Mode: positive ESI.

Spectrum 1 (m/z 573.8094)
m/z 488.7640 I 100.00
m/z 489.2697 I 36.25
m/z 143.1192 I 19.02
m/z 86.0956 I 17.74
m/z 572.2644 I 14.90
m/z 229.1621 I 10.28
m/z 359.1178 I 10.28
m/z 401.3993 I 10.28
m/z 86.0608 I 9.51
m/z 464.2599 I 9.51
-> Fragments with one fitting formula: 86.0956 C5H12N+, 86.0608 C4H8NO+. Commonly read as 86.0956 (leucine or isoleucine immonium), though other structures fit. tR 173 s.

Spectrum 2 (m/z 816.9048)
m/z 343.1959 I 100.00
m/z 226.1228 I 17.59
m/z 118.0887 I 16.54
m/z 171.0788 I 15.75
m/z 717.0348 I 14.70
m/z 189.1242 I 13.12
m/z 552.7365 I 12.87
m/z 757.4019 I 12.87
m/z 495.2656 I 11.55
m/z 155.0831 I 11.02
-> Fragments with one fitting formula: 118.0887 C5H12NO2+. tR 176 s.

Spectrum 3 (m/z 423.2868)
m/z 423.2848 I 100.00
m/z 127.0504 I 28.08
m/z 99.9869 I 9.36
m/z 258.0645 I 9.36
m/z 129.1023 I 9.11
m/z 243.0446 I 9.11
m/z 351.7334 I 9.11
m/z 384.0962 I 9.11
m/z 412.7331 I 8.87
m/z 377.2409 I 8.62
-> Unknown. tR 260 s.

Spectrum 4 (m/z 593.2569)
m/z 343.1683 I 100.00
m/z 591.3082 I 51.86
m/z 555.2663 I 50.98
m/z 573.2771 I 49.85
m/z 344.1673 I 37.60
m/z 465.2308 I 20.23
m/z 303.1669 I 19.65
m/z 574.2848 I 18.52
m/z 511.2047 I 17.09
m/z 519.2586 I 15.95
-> Neutral losses: C2H2O3 to 519.2586. tR 278 s.

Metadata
Organism: Homo sapiens
Instrument: impact
Study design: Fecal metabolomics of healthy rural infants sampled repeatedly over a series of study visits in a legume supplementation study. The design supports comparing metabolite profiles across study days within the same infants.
Clinical group: healthy
Method: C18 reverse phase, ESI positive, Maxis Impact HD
Material: feces
Extract: ethanol-water (9:1)
Time: day 2
Data set: Malawi Legume Study
